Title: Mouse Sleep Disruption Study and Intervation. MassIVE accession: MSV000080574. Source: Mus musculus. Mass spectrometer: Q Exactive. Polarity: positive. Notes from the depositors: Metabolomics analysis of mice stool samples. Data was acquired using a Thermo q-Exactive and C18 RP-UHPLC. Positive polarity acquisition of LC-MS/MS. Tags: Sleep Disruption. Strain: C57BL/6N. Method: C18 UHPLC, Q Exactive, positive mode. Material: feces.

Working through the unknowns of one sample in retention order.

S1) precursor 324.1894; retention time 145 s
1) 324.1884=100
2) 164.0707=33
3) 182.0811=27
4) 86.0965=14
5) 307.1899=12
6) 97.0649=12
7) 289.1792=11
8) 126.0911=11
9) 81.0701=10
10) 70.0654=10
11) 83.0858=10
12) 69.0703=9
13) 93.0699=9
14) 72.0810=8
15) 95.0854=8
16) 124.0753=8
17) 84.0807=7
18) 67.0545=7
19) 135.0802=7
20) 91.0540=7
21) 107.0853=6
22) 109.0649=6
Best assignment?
Tentative composition C14H27N3NaO4+. This scan alone may not settle the call.
Annotated peaks: 67.0545 C5H7+ | 69.0703 C5H9+ | 70.0654 C4H8N+ | 72.0810 C4H10N+ | 81.0701 C6H9+ | 83.0858 C6H11+ | 84.0807 C5H10N+ | 86.0965 C5H12N+ | 91.0540 C7H7+ | 93.0699 C7H9+ | 95.0854 C7H11+ | 97.0649 C6H9O+ | 107.0853 C8H11+ | 109.0649 C7H9O+ | 124.0753 C7H10NO+ | 126.0911 C7H12NO+ (loss of C7H15N2NaO3) | 135.0802 C9H11O+ (loss of C5H16N3NaO3) | 164.0707 C9H10NO2+ (loss of C5H17N2NaO2) | 182.0811 C9H12NO3+ (loss of C5H15N2NaO) | 324.1884 precursor

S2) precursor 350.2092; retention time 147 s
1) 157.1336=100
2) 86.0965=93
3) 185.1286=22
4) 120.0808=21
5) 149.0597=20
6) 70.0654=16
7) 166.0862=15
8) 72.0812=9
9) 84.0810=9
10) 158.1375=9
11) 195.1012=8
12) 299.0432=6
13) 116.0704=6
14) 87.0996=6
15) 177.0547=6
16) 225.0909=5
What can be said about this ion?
Likely formula C18H27N3O4 ([M+H]+, ion C18H28N3O4+). Likely class: Polypeptides.
Annotated peaks: 70.0654 C4H8N+ | 72.0812 C4H10N+ | 84.0810 C5H10N+ | 86.0965 C5H12N+ | 116.0704 C5H10NO2+ | 120.0808 C8H10N+ | 149.0597 C9H9O2+ | 157.1336 C8H17N2O+ (loss of C10H11NO3) | 166.0862 C9H12NO2+ (loss of C9H16N2O2) | 177.0547 C10H9O3+ (loss of C8H19N3O) | 185.1286 C9H17N2O2+ (loss of C9H11NO2) | 195.1012 C11H15O3+ (loss of C7H13N3O) | 225.0909 C15H13O2+ (loss of C3H15N3O2)
Candidates for C18H27N3O4 [M+H]+, with the chance of each: Ala-Ile-Phe, CCC(C)C(NC(=O)C(C)N)C(=O)NC(Cc1ccccc1)C(=O)O (0.08) | Leu-Ala-Phe, CC(C)CC(N)C(=O)NC(C)C(=O)NC(Cc1ccccc1)C(=O)O (0.05) | none of these (0.87)

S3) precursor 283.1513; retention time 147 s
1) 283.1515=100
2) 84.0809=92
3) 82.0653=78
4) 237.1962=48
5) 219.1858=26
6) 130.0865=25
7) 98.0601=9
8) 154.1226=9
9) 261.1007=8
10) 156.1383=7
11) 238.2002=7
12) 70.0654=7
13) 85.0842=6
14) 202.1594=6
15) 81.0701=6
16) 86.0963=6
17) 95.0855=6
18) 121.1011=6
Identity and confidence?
Low-mass fragments fit 130.0865 C6H12NO2+, 95.0855 C7H11+, 86.0963 C5H12N+, 84.0809 C5H10N+, 82.0653 C5H8N+, 81.0701 C6H9+, 70.0654 C4H8N+. Possible markers: 84.0809 (lysine or pipecolate immonium).

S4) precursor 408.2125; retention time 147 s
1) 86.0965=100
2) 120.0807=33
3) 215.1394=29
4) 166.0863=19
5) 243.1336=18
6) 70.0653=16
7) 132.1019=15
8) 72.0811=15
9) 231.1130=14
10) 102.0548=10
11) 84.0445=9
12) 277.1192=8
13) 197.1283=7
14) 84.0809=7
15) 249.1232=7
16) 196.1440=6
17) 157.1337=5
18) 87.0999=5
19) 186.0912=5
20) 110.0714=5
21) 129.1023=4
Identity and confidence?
Tentatively Ile-Glu-Phe, CCC(C)C(N)C(=O)NC(CCC(=O)O)C(=O)NC(Cc1ccccc1)C(=O)O or a related isomer (C20H29N3O6, [M+H]+).
Annotated peaks: 70.0653 C4H8N+ | 72.0811 C4H10N+ | 84.0445 C4H6NO+ | 84.0809 C5H10N+ | 86.0965 C5H12N+ | 102.0548 C4H8NO2+ | 110.0714 C5H8N3+ | 120.0807 C8H10N+ | 129.1023 C6H13N2O+ | 132.1019 C6H14NO2+ | 157.1337 C8H17N2O+ | 166.0863 C9H12NO2+ | 186.0912 C12H12NO+ | 196.1440 C10H18N3O+ | 197.1283 C10H17N2O2+ | 215.1394 C10H19N2O3+ (loss of C10H11NO3) | 231.1130 C13H15N2O2+ (loss of C7H15NO4) | 243.1336 C11H19N2O4+ (loss of C9H11NO2) | 249.1232 C13H17N2O3+ (loss of C7H13NO3) | 277.1192 C14H17N2O4+ (loss of C6H13NO2)
Candidates for C20H29N3O6 [M+H]+, with the chance of each: Ile-Glu-Phe, CCC(C)C(N)C(=O)NC(CCC(=O)O)C(=O)NC(Cc1ccccc1)C(=O)O (0.34) | Leu-Glu-Phe, CC(C)CC(N)C(=O)NC(CCC(=O)O)C(=O)NC(Cc1ccccc1)C(=O)O (0.09) | Glu-Ile-Phe, CCC(C)C(NC(=O)C(N)CCC(=O)O)C(=O)NC(Cc1ccccc1)C(=O)O (0.04) | none of these (0.53)

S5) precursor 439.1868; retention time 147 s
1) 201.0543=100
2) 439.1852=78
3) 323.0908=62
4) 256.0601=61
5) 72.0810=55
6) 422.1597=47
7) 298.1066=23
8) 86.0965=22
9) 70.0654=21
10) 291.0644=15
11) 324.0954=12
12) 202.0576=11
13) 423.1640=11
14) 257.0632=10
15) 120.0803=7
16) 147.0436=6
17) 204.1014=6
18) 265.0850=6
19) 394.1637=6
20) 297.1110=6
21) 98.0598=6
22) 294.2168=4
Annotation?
Likely formula C24H26N2O6 ([M+H]+, ion C24H27N2O6+).
Annotated peaks: 70.0654 C4H8N+ | 72.0810 C4H10N+ | 86.0965 C5H12N+ | 98.0598 C5H8NO+ | 120.0803 C8H10N+ | 147.0436 C9H7O2+ | 201.0543 C12H9O3+ | 204.1014 C12H14NO2+ | 256.0601 C14H10NO4+ (loss of C10H17NO2) | 265.0850 C17H13O3+ (loss of C7H14N2O3) | 291.0644 C18H11O4+ (loss of C6H16N2O2) | 297.1110 C18H17O4+ (loss of C6H10N2O2) | 298.1066 C17H16NO4+ (loss of C7H11NO2) | 323.0908 C19H15O5+ (loss of C5H12N2O) | 394.1637 C23H24NO5+ (loss of CH3NO) | 422.1597 C24H24NO6+ (loss of NH3) | 439.1852 precursor

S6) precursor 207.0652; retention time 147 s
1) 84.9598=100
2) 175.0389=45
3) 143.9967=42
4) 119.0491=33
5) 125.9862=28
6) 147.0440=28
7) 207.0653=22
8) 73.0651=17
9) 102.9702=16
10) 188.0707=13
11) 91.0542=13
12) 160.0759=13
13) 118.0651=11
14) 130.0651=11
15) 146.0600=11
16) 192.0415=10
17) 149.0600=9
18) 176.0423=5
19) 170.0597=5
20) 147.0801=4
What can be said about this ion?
Tentatively Sinapic acid, COc1cc(C=CC(=O)O)cc(OC)c1O (C11H12O5, [M+H-H2O]+). Much of the strong signal is not assigned to this ion.

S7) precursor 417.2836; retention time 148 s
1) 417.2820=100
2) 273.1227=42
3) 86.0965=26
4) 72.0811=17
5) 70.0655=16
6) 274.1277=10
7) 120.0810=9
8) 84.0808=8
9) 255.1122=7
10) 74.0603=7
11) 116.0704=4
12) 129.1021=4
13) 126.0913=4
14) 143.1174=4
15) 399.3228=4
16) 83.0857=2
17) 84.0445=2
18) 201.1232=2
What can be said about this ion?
Low-mass fragments fit 120.0810 C8H10N+, 116.0704 C5H10NO2+, 86.0965 C5H12N+, 84.0808 C5H10N+, 74.0603 C3H8NO+, 72.0811 C4H10N+, 70.0655 C4H8N+. Possible markers: 120.0810 (phenylalanine immonium), 86.0965 (leucine or isoleucine immonium), 84.0808 (lysine or pipecolate immonium).

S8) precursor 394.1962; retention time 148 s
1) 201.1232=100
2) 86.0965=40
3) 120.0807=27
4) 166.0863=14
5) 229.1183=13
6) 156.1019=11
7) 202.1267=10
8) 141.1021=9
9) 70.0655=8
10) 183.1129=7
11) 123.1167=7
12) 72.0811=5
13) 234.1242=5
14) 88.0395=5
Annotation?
Tentatively Asp-Ile-Phe, CCC(C)C(NC(=O)C(N)CC(=O)O)C(=O)NC(Cc1ccccc1)C(=O)O or a related isomer (C19H27N3O6, [M+H]+).
Annotated peaks: 70.0655 C4H8N+ | 72.0811 C4H10N+ | 86.0965 C5H12N+ | 88.0395 C3H6NO2+ | 120.0807 C8H10N+ | 123.1167 C9H15+ | 141.1021 C7H13N2O+ | 156.1019 C8H14NO2+ | 166.0863 C9H12NO2+ | 183.1129 C9H15N2O2+ | 201.1232 C9H17N2O3+ (loss of C10H11NO3) | 229.1183 C10H17N2O4+ (loss of C9H11NO2) | 234.1242 C12H16N3O2+ (loss of C7H12O4)
Candidates for C19H27N3O6 [M+H]+, with the chance of each: Asp-Ile-Phe, CCC(C)C(NC(=O)C(N)CC(=O)O)C(=O)NC(Cc1ccccc1)C(=O)O (0.51) | Asp-Leu-Phe, CC(C)CC(NC(=O)C(N)CC(=O)O)C(=O)NC(Cc1ccccc1)C(=O)O (0.07) | none of these (0.42)

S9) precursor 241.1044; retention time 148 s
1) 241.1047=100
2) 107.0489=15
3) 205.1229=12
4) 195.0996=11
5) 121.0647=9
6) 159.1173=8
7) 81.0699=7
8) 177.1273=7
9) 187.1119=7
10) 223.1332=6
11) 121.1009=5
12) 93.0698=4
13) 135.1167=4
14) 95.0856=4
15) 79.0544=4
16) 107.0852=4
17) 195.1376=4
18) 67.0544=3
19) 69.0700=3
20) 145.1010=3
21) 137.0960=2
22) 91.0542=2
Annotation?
Neutral losses: CH2O2 to 195.0996. Low-mass fragments fit 95.0856 C7H11+, 91.0542 C7H7+, 81.0699 C6H9+, 79.0544 C6H7+, 69.0700 C5H9+, 67.0544 C5H7+. Possible markers: 91.0542 (benzyl or tropylium).

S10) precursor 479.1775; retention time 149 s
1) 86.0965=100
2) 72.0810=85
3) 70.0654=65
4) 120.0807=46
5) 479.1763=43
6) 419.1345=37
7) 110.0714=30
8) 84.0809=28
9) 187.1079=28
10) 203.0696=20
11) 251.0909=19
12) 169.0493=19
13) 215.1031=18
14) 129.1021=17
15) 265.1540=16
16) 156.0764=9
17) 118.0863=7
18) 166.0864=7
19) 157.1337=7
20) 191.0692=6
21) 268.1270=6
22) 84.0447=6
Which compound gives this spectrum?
Low-mass fragments fit 157.1337 C8H17N2O+, 156.0764 C6H10N3O2+, 120.0807 C8H10N+, 118.0863 C5H12NO2+, 86.0965 C5H12N+, 84.0809 C5H10N+, 84.0447 C4H6NO+, 72.0810 C4H10N+, 70.0654 C4H8N+. Possible markers: 120.0807 (phenylalanine immonium), 86.0965 (leucine or isoleucine immonium), 84.0809 (lysine or pipecolate immonium).

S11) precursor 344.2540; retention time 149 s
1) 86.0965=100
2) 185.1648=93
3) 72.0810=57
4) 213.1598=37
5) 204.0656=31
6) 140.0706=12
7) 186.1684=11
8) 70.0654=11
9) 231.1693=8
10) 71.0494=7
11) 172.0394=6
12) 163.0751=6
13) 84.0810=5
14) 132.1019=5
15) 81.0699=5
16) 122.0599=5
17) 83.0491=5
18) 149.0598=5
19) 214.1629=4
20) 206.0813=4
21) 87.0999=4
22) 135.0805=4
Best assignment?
Tentatively Val-Leu-Ile, CCC(C)C(NC(=O)C(CC(C)C)NC(=O)C(N)C(C)C)C(=O)O or a related isomer (C17H33N3O4, [M+H]+). Likely class: Polypeptides.
Annotated peaks: 70.0654 C4H8N+ | 71.0494 C4H7O+ | 72.0810 C4H10N+ | 81.0699 C6H9+ | 83.0491 C5H7O+ | 84.0810 C5H10N+ | 86.0965 C5H12N+ | 122.0599 C7H8NO+ | 132.1019 C6H14NO2+ | 135.0805 C9H11O+ | 140.0706 C7H10NO2+ | 149.0598 C9H9O2+ (loss of C8H25N3O2) | 163.0751 C10H11O2+ (loss of C7H23N3O2) | 185.1648 C10H21N2O+ (loss of C7H13NO3) | 213.1598 C11H21N2O2+ (loss of C6H13NO2) | 231.1693 C11H23N2O3+ (loss of C6H11NO)
Candidates for C17H33N3O4 [M+H]+, with the chance of each: Val-Ile-Ile, CCC(C)C(NC(=O)C(NC(=O)C(N)C(C)C)C(C)CC)C(=O)O (0.06) | Val-Ile-Leu, CCC(C)C(NC(=O)C(N)C(C)C)C(=O)NC(CC(C)C)C(=O)O (0.04) | Val-Leu-Ile, CCC(C)C(NC(=O)C(CC(C)C)NC(=O)C(N)C(C)C)C(=O)O (0.03) | none of these (0.87)

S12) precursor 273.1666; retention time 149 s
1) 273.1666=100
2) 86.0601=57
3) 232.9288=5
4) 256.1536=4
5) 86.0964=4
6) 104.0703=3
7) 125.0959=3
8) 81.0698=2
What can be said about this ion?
Likely inorganic or metal-containing ion. This scan alone may not settle the call.

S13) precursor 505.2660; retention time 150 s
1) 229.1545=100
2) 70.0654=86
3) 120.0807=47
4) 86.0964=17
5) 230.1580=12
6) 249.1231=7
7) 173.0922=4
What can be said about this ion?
Likely formula C25H36N4O7 ([M+H]+, ion C25H37N4O7+).
Annotated peaks: 70.0654 C4H8N+ | 86.0964 C5H12N+ | 120.0807 C8H10N+ | 173.0922 C7H13N2O3+ | 229.1545 C11H21N2O3+ | 249.1231 C13H17N2O3+

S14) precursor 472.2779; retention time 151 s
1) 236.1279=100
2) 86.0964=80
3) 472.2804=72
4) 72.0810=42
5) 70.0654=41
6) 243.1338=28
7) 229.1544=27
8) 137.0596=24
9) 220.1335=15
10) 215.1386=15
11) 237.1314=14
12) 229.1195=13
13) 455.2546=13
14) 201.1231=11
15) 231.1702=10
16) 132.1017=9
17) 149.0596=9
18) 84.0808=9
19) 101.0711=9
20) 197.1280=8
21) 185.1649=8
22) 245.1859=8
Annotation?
Low-mass fragments fit 101.0711 C4H9N2O+, 86.0964 C5H12N+, 84.0808 C5H10N+, 72.0810 C4H10N+, 70.0654 C4H8N+. Possible markers: 86.0964 (leucine or isoleucine immonium), 70.0654 (proline immonium). Candidate ion formulas, none certain: C26H38N3O5+ (score 0.19, explains 100%).

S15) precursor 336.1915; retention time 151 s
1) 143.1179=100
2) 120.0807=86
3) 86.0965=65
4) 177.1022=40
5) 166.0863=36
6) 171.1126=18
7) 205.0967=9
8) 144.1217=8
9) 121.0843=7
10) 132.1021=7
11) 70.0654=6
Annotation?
Tentatively Gly-Leu-Phe, CC(C)CC(NC(=O)CN)C(=O)NC(Cc1ccccc1)C(=O)O or a related isomer (C17H25N3O4, [M+H]+). Likely class: Carboxylic acids and derivatives.
Annotated peaks: 70.0654 C4H8N+ | 86.0965 C5H12N+ | 120.0807 C8H10N+ | 132.1021 C6H14NO2+ | 143.1179 C7H15N2O+ (loss of C10H11NO3) | 166.0863 C9H12NO2+ (loss of C8H14N2O2) | 171.1126 C8H15N2O2+ (loss of C9H11NO2) | 177.1022 C10H13N2O+ (loss of C7H13NO3) | 205.0967 C11H13N2O2+ (loss of C6H13NO2)
Candidates for C17H25N3O4 [M+H]+, with the chance of each: Gly-Leu-Phe, CC(C)CC(NC(=O)CN)C(=O)NC(Cc1ccccc1)C(=O)O (0.29) | Gly-Phe-Leu, CC(C)CC(NC(=O)C(Cc1ccccc1)NC(=O)CN)C(=O)O (0.05) | Gly-Phe-Ile, CCC(C)C(NC(=O)C(Cc1ccccc1)NC(=O)CN)C(=O)O (0.05) | Gly-Ile-Phe, CCC(C)C(NC(=O)CN)C(=O)NC(Cc1ccccc1)C(=O)O (0.05) | none of these (0.56)

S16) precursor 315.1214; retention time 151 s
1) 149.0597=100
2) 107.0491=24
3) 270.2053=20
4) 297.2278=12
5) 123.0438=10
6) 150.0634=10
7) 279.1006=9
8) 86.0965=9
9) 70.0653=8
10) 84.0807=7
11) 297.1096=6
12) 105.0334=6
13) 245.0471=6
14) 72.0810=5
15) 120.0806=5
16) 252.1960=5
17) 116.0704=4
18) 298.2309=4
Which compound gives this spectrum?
Likely formula C18H18O5 ([M+H]+, ion C18H19O5+).
Annotated peaks: 105.0334 C7H5O+ | 107.0491 C7H7O+ | 123.0438 C7H7O2+ (loss of C11H12O3) | 149.0597 C9H9O2+ (loss of C9H10O3) | 279.1006 C18H15O3+ (loss of 2 H2O)
Candidates for C18H18O5 [M+H]+, with the chance of each: 5-Hydroxyenterolactone, O=C1OCC(Cc2cccc(O)c2)C1Cc1cc(O)cc(O)c1 (0.10) | 4-Hydroxyenterolactone, O=C1OCC(Cc2cccc(O)c2)C1Cc1ccc(O)c(O)c1 (0.06) | 4'-Hydroxyenterolactone, O=C1OCC(Cc2ccc(O)c(O)c2)C1Cc1cccc(O)c1 (0.04) | 6'-Hydroxyenterolactone, O=C1OCC(Cc2cc(O)ccc2O)C1Cc1cccc(O)c1 (0.03) | none of these (0.77)

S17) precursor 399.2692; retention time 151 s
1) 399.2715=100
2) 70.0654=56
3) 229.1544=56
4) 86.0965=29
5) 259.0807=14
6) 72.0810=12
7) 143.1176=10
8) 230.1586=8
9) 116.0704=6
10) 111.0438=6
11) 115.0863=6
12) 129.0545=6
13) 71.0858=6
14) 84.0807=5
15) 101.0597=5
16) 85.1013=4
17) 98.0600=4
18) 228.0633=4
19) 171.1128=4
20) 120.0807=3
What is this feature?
Low-mass fragments fit 120.0807 C8H10N+, 116.0704 C5H10NO2+, 115.0863 C5H11N2O+, 86.0965 C5H12N+, 85.1013 C6H13+, 84.0807 C5H10N+, 72.0810 C4H10N+, 71.0858 C5H11+, 70.0654 C4H8N+. Possible markers: 86.0965 (leucine or isoleucine immonium), 70.0654 (proline immonium).

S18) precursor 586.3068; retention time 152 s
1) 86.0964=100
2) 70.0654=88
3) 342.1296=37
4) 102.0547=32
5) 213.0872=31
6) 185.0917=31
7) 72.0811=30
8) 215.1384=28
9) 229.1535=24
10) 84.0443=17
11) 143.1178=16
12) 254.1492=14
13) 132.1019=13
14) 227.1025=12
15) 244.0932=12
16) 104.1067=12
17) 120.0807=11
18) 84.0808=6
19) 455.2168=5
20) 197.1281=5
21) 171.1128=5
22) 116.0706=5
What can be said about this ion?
Tentatively CCC(C)C(NC(=O)C(CC(=O)O)NC(=O)C(NC(=O)C1CCCN1C(=O)C(N)CCC(=O)O)C(C)CC)C(=O)O or a related isomer (C26H43N5O10, [M+H]+). Likely class: Polypeptides.
Annotated peaks: 70.0654 C4H8N+ | 72.0811 C4H10N+ | 84.0443 C4H6NO+ | 84.0808 C5H10N+ | 86.0964 C5H12N+ | 102.0547 C4H8NO2+ | 104.1067 C5H14NO+ | 116.0706 C5H10NO2+ | 120.0807 C8H10N+ | 132.1019 C6H14NO2+ | 143.1178 C7H15N2O+ | 171.1128 C8H15N2O2+ | 185.0917 C8H13N2O3+ | 197.1281 C10H17N2O2+ | 213.0872 C9H13N2O4+ | 215.1384 C10H19N2O3+ | 227.1025 C10H15N2O4+ | 244.0932 C9H14N3O5+ | 254.1492 C12H20N3O3+ | 342.1296 C14H20N3O7+ | 455.2168 C25H31N2O6+ (loss of CH13N3O4)

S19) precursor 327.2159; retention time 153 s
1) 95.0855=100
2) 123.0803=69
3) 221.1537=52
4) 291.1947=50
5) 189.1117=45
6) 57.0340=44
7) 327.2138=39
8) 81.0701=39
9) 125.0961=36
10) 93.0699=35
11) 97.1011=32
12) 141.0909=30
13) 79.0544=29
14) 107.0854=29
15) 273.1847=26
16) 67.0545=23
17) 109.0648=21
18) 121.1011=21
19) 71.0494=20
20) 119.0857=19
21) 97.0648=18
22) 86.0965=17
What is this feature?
Neutral losses: 2 H2O to 291.1947, 3 H2O to 273.1847. Low-mass fragments fit 119.0857 C9H11+, 107.0854 C8H11+, 97.1011 C7H13+, 95.0855 C7H11+, 93.0699 C7H9+, 86.0965 C5H12N+, 81.0701 C6H9+, 79.0544 C6H7+, 71.0494 C4H7O+, 67.0545 C5H7+, 57.0340 C3H5O+. Possible markers: 86.0965 (leucine or isoleucine immonium).

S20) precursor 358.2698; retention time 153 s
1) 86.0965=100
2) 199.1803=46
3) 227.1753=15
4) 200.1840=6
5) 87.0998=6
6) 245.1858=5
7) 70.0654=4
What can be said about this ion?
Likely formula C18H35N3O4 ([M+H]+, ion C18H36N3O4+).
Annotated peaks: 70.0654 C4H8N+ | 86.0965 C5H12N+ | 199.1803 C11H23N2O+ (loss of C7H13NO3) | 227.1753 C12H23N2O2+ (loss of C6H13NO2) | 245.1858 C12H25N2O3+ (loss of C6H11NO)
Candidates for C18H35N3O4 [M+H]+, with the chance of each: Leu-leu-leu, CC(C)CC(N)C(=O)NC(CC(C)C)C(=O)NC(CC(C)C)C(=O)O (0.15) | Ile-Ile-Ile, CCC(C)C(N)C(=O)NC(C(=O)NC(C(=O)O)C(C)CC)C(C)CC (0.04) | none of these (0.81)

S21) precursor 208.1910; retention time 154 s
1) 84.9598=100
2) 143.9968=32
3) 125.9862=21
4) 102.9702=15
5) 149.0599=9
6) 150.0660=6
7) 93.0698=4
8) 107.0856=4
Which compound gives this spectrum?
Tentative composition C10H26NO3+. The call may need more than this one scan. Much of the strong signal is not assigned to this ion.

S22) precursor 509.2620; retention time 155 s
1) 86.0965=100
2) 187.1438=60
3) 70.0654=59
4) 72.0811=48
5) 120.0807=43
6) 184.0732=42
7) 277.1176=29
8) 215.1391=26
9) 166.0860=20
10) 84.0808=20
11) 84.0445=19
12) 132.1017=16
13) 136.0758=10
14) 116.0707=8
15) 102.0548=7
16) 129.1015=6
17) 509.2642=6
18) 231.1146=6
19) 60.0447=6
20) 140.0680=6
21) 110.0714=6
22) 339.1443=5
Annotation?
Low-mass fragments fit 120.0807 C8H10N+, 116.0707 C5H10NO2+, 102.0548 C4H8NO2+, 86.0965 C5H12N+, 84.0808 C5H10N+, 84.0445 C4H6NO+, 72.0811 C4H10N+, 70.0654 C4H8N+, 60.0447 C2H6NO+. Possible markers: 120.0807 (phenylalanine immonium), 84.0808 (lysine or pipecolate immonium), 84.0445 (glutamate or glutamine fragment).
